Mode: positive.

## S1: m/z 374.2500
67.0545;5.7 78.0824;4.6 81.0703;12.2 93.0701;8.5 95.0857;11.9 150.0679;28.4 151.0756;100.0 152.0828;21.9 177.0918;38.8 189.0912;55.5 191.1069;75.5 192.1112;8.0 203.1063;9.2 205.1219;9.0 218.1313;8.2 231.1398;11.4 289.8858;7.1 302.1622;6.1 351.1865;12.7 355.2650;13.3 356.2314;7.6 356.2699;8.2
Low-mass fragments fit 95.0857 C7H11+, 93.0701 C7H9+, 81.0703 C6H9+, 67.0545 C5H7+. Eluted at 385 s.

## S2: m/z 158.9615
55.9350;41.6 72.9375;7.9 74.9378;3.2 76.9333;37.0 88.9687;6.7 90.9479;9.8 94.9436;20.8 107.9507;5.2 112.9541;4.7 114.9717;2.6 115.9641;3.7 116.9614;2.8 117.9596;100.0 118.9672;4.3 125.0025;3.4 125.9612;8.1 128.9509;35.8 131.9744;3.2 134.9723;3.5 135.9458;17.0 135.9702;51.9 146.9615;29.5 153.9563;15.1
Likely inorganic or metal-containing ion. Confidence 0.80. Eluted at 386 s.

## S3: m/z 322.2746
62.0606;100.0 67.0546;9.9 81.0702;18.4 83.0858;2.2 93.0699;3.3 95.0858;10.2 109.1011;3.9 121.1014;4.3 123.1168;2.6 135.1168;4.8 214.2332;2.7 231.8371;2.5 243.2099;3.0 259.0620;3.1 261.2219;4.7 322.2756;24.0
Tentatively the lipid NAE 18:3 (C20H35NO2, [M+H]+). Confidence 0.95. Eluted at 388 s.
Fragment ions: 322.2756 C20H36NO2+ (precursor); 261.2219 C18H29O+; 135.1168 C10H15+; 121.1014 C9H13+; 95.0858 C7H11+; 81.0702 C6H9+; 67.0546 C5H7+; 62.0606 C2H8NO+

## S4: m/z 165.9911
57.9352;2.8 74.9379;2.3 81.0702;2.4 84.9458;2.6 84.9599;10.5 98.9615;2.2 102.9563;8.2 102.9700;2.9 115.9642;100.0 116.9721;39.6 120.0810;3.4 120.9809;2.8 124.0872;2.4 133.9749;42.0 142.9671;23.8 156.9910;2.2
Likely inorganic or metal-containing ion. Confidence 0.80. Eluted at 389 s.

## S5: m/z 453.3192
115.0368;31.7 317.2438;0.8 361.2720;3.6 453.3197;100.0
Best ion formula, uncertain: C24H46NaO6+. Confidence 0.76. Eluted at 389 s.
Fragment ions: 453.3197 C24H46NaO6+ (precursor); 361.2720 C21H38NaO3+; 115.0368 C3H8NaO3+

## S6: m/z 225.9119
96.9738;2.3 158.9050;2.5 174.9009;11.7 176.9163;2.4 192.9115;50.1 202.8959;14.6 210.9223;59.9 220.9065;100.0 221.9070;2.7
Likely inorganic or metal-containing ion. Confidence 0.80. Eluted at 394 s.

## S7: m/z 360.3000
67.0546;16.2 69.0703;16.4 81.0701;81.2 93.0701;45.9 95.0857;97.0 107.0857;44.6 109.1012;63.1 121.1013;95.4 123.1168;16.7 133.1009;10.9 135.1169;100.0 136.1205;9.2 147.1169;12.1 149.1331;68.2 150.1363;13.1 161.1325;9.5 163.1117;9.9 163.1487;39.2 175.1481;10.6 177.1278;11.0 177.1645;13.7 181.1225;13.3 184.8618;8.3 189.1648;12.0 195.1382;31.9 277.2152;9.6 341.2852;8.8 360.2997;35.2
Tentative formulas, best first: C22H38N3O+ (score 0.18, explains 89%). Low-mass fragments fit 163.1487 C12H19+, 161.1325 C12H17+, 149.1331 C11H17+, 147.1169 C11H15+, 135.1169 C10H15+, 133.1009 C10H13+, 123.1168 C9H15+, 121.1013 C9H13+, 109.1012 C8H13+, 107.0857 C8H11+, 95.0857 C7H11+, 93.0701 C7H9+, 81.0701 C6H9+, 69.0703 C5H9+, 67.0546 C5H7+. Eluted at 395 s.

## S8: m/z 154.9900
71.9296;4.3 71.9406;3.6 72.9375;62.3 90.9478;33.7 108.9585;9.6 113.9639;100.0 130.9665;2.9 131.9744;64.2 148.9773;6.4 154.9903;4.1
Likely inorganic or metal-containing ion. Confidence 0.80. Eluted at 397 s.

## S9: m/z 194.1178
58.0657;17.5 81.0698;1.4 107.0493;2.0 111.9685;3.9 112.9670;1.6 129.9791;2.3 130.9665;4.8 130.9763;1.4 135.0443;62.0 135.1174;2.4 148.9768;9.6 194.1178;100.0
Tentatively (4-carboxyphenyl)methyl-trimethylazanium, C[N+](C)(C)Cc1ccc(C(=O)O)cc1 (C11H16NO2, [M]+). Confidence 0.56. Eluted at 398 s.
Possible structures for C11H16NO2 [M]+ (probability): (4-carboxyphenyl)methyl-trimethylazanium, C[N+](C)(C)Cc1ccc(C(=O)O)cc1 (0.56); (3-carboxyphenyl)methyl-trimethylazanium, C[N+](C)(C)Cc1cccc(C(=O)O)c1 (0.06); other (0.38)
Fragment ions: 194.1178 C11H16NO2+ (precursor); 135.0443 C8H7O2+; 58.0657 C3H8N+

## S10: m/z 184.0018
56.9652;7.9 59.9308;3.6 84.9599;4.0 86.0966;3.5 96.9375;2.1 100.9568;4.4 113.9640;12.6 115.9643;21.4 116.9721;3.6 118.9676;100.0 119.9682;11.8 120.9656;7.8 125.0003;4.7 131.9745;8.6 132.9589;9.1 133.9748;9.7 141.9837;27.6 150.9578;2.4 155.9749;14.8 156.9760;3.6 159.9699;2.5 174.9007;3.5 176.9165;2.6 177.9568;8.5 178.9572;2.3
Likely inorganic or metal-containing ion. Confidence 0.80. Eluted at 401 s.

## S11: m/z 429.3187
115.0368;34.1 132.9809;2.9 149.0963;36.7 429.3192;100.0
Best ion formula, uncertain: C22H46NaO6+. A better scan would help confirm this. Confidence 0.73. Eluted at 404 s.
Fragment ions: 429.3192 C22H46NaO6+ (precursor); 149.0963 C10H13O+; 115.0368 C3H8NaO3+

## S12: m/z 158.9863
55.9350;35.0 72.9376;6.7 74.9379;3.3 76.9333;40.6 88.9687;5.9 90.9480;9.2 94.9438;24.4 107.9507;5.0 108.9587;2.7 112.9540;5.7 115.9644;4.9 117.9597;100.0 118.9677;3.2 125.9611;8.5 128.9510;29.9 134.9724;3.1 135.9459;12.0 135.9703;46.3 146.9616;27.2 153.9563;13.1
Likely inorganic or metal-containing ion. Confidence 0.80. Eluted at 405 s.

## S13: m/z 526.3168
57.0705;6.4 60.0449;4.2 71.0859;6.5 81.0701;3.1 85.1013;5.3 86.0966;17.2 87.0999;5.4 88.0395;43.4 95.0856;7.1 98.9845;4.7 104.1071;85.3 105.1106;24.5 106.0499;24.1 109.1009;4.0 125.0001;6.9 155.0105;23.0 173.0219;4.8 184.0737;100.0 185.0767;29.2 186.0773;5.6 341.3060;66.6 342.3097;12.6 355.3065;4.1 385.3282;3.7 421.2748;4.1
Tentatively the lipid LPS 18:0 (C24H48NO9P, [M+H]+). Confidence 0.66. Eluted at 407 s.
Fragment ions: 341.3060 C21H41O3+; 184.0737 C5H15NO4P+; 173.0219 C3H10O6P+; 155.0105 C3H8O5P+; 125.0001 C2H6O4P+; 106.0499 C3H8NO3+; 104.1071 C5H14NO+; 98.9845 H4O4P+; 95.0856 C7H11+; 88.0395 C3H6NO2+; 86.0966 C5H12N+; 85.1013 C6H13+; 71.0859 C5H11+; 60.0449 C2H6NO+; 57.0705 C4H9+

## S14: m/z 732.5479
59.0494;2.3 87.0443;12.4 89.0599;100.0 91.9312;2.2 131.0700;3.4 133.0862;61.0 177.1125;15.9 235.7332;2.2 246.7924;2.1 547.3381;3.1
Tentatively CCCCCCCCCCCCOCCOCCOCCOCCOCCOCCOCCOCCOCCOCCOCCOCCO or a related isomer (C36H74O13, [M+NH4]+). Confidence 0.59. Eluted at 409 s.
Possible structures for C36H74O13 [M+NH4]+ (probability): CCCCCCCCCCCCOCCOCCOCCOCCOCCOCCOCCOCCOCCOCCOCCOCCO (0.59); CCCCCCCCCCCCC(O)COCCOCCOCCOCCOCCOCCOCCOCCOCCOCCOCCO (0.03); other (0.38)
Fragment ions: 177.1125 C8H17O4+; 133.0862 C6H13O3+; 89.0599 C4H9O2+; 87.0443 C4H7O2+

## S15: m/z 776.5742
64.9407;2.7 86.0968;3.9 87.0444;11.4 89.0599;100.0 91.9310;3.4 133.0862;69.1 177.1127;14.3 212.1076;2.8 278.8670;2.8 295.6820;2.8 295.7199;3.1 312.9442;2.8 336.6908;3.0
Best ion formula, uncertain: C38H82NO14+. Confidence 0.50. Eluted at 409 s.
Possible structures for C38H78O14 [M+NH4]+ (probability): CCCCCCCCCCCCOCCOCCOCCOCCOCCOCCOCCOCCOCCOCCOCCOCCOCCO (0.42); other (0.58)
Fragment ions: 177.1127 C8H17O4+; 133.0862 C6H13O3+; 89.0599 C4H9O2+; 87.0444 C4H7O2+

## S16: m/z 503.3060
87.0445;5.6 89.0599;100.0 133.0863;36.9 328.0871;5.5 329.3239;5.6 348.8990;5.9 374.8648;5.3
Likely undecaethylene glycol, OCCOCCOCCOCCOCCOCCOCCOCCOCCOCCOCCO (C22H46O12, [M+H]+). Confidence 0.70. Eluted at 411 s.
Possible structures for C22H46O12 [M+H]+ (probability): undecaethylene glycol, OCCOCCOCCOCCOCCOCCOCCOCCOCCOCCOCCO (0.70); other (0.30)
Fragment ions: 133.0863 C6H13O3+ (*CCOCCOCCO); 89.0599 C4H9O2+ (*CCOCCO); 87.0445 C4H7O2+

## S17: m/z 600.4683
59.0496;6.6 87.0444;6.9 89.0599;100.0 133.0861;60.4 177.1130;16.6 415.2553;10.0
[M+NH4]+ of C30H62O10; probably Polidocanol, CCCCCCCCCCCCOCCOCCOCCOCCOCCOCCOCCOCCOCCO or a near isomer. Confidence 0.85. Eluted at 411 s.
Possible structures for C30H62O10 [M+NH4]+ (probability): Polidocanol, CCCCCCCCCCCCOCCOCCOCCOCCOCCOCCOCCOCCOCCO (0.85); other (0.15)
Fragment ions: 415.2553 C18H39O10+; 177.1130 C8H17O4+; 133.0861 C6H13O3+; 89.0599 C4H9O2+; 87.0444 C4H7O2+; 59.0496 C3H7O+

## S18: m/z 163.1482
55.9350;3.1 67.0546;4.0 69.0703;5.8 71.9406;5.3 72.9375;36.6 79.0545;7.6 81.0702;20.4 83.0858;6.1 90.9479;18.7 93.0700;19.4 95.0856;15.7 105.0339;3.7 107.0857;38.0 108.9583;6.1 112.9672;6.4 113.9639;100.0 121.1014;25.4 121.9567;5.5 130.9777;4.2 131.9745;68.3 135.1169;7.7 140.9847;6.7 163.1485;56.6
Composition C12H19+; not identified further. A better scan would help confirm this. Much of the strong signal is not assigned to this ion. Eluted at 412 s.

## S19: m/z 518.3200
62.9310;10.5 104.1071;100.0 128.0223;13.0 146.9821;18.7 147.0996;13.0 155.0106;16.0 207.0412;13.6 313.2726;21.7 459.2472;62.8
Probably LPC 16:0, C24H50NO7P, as [M+Na]+. Confidence 0.70. Eluted at 412 s.
Fragment ions: 459.2472 C21H41NaO7P+; 313.2726 C19H37O3+; 146.9821 C2H5NaO4P+; 104.1071 C5H14NO+

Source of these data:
Sample origin: Mus musculus
MS platform: Q Exactive
Study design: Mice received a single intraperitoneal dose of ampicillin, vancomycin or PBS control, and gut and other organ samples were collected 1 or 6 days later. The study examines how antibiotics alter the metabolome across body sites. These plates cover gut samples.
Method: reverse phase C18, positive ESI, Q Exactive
Extract: methanol-water (1:1)
Title: ABX 3D Mouse Plates 1-16
Tags: 3DMouse
